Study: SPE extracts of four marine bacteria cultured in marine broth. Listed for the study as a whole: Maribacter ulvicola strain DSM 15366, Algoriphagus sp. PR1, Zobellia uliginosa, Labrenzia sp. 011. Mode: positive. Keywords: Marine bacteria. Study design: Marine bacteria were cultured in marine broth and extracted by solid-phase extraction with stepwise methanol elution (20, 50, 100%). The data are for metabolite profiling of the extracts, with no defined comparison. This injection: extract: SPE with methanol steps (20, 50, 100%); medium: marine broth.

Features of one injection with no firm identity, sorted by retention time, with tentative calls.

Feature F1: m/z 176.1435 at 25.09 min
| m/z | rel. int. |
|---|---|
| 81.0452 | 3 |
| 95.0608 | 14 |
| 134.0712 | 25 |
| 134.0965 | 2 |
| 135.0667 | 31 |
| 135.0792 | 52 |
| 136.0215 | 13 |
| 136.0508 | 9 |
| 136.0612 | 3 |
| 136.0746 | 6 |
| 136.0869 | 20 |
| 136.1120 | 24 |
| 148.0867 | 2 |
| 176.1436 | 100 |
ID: Best ion formula, uncertain: C12H18N+. A better scan would help confirm this.

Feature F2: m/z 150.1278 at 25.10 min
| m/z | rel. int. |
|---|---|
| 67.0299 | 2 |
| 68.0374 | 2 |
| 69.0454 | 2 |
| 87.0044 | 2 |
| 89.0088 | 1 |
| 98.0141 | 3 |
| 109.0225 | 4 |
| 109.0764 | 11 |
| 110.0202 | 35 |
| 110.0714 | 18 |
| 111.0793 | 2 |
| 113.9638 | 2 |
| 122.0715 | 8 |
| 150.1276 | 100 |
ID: Best ion formula, uncertain: C10H16N+. The call may need more than this one scan.

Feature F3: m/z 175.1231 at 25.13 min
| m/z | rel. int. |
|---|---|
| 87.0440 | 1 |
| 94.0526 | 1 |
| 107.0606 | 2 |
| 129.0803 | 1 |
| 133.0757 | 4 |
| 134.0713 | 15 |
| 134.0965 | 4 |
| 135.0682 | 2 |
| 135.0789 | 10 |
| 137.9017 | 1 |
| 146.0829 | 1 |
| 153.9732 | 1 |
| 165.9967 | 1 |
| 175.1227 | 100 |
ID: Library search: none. Formula: undetermined. Losses from the precursor: C3H6 to 133.0757, C5H8 to 107.0606. Small ions: 134.0965 C9H12N+, 133.0757 C8H9N2+, 107.0606 C6H7N2+.

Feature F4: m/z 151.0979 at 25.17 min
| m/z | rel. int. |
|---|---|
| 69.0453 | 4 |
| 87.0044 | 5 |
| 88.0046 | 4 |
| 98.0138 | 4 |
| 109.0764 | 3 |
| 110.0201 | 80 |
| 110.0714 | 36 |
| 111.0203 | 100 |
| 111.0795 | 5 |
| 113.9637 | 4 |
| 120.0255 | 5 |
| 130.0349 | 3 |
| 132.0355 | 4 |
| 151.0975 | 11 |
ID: Best ion formula, uncertain: C7H11N4+. Much of the strong signal is not assigned to this ion.

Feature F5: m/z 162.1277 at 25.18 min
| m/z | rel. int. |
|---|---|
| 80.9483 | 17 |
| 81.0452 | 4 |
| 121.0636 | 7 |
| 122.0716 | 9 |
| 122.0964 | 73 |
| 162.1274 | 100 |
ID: Best ion formula, uncertain: C11H16N+.
Peak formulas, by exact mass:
  162.1274 C11H16N+ (precursor)
  122.0964 C8H12N+ (loss of C3H4)

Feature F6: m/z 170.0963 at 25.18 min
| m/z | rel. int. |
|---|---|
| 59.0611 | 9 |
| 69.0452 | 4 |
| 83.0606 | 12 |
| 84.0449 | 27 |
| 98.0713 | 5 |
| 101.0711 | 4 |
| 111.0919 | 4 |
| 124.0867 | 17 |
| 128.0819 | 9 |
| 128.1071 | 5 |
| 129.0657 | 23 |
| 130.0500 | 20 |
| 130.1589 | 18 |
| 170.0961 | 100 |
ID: Best ion formula, uncertain: C12H12N+. A better scan would help confirm this. Much of the strong signal is not assigned to this ion.

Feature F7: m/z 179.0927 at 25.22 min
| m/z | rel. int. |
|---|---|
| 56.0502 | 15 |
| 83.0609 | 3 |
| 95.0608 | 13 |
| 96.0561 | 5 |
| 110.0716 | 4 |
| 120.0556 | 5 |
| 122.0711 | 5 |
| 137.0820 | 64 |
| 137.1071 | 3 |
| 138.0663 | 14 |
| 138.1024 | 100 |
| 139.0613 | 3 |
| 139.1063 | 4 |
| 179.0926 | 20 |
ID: C8H11N4O+; most likely C8H10N4O as [M+H]+. No structure assigned.
Peak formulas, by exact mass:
  179.0926 C8H11N4O+ (precursor)
  138.0663 C6H8N3O+ (loss of C2H3N)
  137.0820 C6H9N4+ (loss of C2H2O)
  122.0711 C6H8N3+ (loss of C2H3NO)
  120.0556 C6H6N3+ (loss of C2H5NO)
  110.0716 C5H8N3+ (loss of C3H3NO)
  96.0561 C4H6N3+ (loss of C4H5NO)
  95.0608 C5H7N2+ (loss of C3H4N2O)
  56.0502 C3H6N+

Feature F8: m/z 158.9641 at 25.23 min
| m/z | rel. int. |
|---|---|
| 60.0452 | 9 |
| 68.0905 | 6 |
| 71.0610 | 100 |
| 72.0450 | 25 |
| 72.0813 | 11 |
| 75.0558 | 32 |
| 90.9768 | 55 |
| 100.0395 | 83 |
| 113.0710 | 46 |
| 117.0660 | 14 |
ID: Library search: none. Formula: undetermined.

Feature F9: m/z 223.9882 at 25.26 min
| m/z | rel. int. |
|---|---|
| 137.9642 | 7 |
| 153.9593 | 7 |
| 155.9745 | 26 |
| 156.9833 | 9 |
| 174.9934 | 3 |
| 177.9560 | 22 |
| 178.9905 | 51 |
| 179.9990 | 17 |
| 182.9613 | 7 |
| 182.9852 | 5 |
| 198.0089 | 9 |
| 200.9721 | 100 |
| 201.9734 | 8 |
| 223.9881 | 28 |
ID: Likely inorganic or metal-containing ion.

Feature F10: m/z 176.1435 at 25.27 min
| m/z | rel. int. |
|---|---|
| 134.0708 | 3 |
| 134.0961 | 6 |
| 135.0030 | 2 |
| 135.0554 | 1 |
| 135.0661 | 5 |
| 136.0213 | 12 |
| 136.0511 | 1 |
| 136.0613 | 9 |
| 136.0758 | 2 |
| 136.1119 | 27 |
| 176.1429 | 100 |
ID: Best ion formula, uncertain: C12H18N+.
Peak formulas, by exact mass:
  176.1429 C12H18N+ (precursor)
  136.1119 C9H14N+ (loss of C3H4)
  134.0961 C9H12N+ (loss of C3H6)

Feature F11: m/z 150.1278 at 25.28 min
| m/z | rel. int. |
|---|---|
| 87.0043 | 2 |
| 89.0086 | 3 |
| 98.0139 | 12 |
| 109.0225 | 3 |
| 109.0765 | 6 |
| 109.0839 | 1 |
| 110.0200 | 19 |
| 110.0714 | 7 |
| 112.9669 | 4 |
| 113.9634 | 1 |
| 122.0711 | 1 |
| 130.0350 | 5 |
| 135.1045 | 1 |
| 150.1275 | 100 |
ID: Best ion formula, uncertain: C10H16N+. The call may need more than this one scan.

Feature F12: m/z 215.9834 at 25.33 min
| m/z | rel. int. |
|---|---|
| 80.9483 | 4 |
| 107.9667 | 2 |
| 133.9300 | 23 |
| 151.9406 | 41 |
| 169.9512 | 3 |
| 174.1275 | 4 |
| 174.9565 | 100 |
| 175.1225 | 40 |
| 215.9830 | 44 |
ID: Likely inorganic or metal-containing ion.

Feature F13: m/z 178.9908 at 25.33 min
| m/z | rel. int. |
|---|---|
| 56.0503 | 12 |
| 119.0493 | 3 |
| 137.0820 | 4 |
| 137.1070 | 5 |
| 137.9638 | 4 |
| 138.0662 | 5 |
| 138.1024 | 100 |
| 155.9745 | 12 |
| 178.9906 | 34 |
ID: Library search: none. Formula: undetermined.

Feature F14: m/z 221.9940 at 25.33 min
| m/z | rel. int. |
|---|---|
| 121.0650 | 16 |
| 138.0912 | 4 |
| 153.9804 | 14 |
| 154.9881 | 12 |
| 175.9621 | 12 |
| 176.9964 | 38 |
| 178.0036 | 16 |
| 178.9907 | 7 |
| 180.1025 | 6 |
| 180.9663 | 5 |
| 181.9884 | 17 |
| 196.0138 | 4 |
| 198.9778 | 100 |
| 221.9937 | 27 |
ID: Probably not a sample metabolite as such: iron adduct ion, FeC4H10N2O5+.

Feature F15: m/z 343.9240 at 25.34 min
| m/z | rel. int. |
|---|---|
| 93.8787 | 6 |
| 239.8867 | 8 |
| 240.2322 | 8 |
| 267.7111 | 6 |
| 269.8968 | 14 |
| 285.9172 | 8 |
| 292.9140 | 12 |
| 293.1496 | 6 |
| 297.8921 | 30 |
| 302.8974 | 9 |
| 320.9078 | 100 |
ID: Likely inorganic or metal-containing ion.

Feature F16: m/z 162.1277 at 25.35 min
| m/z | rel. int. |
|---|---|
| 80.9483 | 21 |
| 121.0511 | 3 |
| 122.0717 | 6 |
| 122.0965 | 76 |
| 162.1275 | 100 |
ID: C11H16N+; most likely C11H15N as [M+H]+. No structure assigned.
Peak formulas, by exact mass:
  162.1275 C11H16N+ (precursor)
  122.0965 C8H12N+ (loss of C3H4)

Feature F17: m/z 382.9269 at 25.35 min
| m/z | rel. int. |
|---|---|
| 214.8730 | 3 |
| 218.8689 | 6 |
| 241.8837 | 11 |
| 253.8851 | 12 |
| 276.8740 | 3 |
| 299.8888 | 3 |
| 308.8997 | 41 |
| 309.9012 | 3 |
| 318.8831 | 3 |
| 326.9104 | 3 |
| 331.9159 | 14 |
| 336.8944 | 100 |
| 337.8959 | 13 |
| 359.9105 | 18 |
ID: Likely inorganic or metal-containing ion.

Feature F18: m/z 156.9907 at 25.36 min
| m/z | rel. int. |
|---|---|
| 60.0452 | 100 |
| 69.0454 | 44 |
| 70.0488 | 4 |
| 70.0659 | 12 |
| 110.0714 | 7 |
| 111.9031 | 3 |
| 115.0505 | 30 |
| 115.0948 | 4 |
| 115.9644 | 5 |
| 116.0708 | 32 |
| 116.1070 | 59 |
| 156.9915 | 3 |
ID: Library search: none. Formula: undetermined.

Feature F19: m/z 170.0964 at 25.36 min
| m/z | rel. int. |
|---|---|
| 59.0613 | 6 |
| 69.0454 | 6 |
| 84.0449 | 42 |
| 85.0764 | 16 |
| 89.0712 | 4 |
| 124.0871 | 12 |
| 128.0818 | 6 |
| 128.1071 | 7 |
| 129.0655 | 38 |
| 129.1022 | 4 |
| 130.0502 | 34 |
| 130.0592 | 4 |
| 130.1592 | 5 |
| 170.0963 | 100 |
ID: Best ion formula, uncertain: C12H12N+. Much of the strong signal is not assigned to this ion.

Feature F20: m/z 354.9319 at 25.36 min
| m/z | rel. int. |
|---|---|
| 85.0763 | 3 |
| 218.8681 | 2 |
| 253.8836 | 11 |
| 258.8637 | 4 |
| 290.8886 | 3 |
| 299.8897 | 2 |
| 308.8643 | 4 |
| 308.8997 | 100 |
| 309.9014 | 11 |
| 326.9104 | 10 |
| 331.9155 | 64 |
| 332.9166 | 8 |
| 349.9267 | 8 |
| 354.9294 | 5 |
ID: Likely inorganic or metal-containing ion.

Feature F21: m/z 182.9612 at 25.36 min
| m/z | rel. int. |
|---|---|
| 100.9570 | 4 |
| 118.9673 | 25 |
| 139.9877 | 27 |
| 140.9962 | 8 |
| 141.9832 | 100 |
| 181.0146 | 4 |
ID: Likely inorganic or metal-containing ion.

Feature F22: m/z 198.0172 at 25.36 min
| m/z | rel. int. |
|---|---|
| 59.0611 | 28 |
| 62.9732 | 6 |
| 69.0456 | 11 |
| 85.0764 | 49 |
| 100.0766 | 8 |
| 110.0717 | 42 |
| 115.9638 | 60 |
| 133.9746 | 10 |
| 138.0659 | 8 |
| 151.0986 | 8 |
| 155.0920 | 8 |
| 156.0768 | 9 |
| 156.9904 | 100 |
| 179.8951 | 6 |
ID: Likely inorganic or metal-containing ion. A better scan would help confirm this.

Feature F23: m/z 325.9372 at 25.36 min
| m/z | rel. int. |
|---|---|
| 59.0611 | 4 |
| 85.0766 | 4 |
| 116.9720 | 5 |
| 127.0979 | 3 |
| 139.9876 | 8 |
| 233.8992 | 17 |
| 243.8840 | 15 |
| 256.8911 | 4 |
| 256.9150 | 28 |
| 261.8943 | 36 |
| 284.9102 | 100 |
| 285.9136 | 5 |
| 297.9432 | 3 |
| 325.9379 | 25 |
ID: Likely inorganic or metal-containing ion.

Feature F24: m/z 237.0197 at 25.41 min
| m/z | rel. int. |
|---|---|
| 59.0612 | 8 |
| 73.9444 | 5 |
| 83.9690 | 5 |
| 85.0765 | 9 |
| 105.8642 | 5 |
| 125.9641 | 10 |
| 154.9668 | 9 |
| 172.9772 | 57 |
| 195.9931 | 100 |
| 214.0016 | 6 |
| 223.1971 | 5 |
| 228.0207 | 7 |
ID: Likely inorganic or metal-containing ion.

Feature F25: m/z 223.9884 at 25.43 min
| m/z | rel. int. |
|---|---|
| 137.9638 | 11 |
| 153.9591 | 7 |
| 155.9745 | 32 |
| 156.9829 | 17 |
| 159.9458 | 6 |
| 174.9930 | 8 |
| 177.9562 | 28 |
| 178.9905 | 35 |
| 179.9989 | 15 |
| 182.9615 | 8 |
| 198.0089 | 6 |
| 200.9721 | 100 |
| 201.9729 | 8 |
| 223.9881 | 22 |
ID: Likely inorganic or metal-containing ion.

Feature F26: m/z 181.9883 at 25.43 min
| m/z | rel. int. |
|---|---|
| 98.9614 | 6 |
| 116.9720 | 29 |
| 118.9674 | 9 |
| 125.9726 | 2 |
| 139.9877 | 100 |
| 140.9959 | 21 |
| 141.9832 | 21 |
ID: Likely inorganic or metal-containing ion.

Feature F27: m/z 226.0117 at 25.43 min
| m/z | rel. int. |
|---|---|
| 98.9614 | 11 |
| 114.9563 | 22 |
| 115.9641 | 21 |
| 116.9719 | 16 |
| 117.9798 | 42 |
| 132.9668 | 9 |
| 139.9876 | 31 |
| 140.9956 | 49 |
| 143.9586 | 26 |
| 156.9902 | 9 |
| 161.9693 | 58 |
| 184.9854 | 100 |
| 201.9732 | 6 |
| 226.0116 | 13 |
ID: Likely inorganic or metal-containing ion.

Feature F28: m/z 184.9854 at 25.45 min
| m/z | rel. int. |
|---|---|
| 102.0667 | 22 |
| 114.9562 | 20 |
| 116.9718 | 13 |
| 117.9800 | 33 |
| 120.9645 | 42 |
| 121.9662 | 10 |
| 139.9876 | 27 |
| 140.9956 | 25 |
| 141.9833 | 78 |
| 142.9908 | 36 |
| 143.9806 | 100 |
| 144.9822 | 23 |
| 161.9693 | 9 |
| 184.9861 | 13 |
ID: Likely inorganic or metal-containing ion.

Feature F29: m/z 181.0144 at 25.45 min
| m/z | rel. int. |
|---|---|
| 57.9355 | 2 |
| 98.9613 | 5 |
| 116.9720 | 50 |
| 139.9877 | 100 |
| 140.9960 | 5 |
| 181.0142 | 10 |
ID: Likely inorganic or metal-containing ion.
